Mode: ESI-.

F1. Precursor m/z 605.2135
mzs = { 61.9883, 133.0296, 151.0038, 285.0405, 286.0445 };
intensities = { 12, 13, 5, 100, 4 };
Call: Tentative formulas, best first: C32H33N2O10- (score 0.14, explains 89%). Energy setting: 27.5.

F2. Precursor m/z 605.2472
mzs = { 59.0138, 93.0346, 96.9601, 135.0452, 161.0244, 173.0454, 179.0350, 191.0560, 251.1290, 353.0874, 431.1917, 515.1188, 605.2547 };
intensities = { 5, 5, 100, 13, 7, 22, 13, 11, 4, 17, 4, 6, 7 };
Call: Fragments with one fitting formula: 93.0346 C6H5O-, 59.0138 C2H3O2-. Energy setting: 27.5.

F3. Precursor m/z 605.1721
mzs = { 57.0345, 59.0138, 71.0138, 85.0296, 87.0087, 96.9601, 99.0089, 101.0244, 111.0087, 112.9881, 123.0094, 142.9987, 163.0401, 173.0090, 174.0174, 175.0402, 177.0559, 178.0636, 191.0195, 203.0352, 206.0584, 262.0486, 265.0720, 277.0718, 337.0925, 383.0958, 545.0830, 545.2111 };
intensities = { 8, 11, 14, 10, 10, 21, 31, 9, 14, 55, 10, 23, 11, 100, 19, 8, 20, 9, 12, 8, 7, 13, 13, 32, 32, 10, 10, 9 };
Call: Fragments with one fitting formula: 142.9987 C5H3O5-, 111.0087 C5H3O3-, 101.0244 C4H5O3-, 99.0089 C4H3O3-, 87.0087 C3H3O3-, 85.0296 C4H5O2-, 71.0138 C3H3O2-, 59.0138 C2H3O2-, 57.0345 C3H5O-. Energy setting: 27.5.
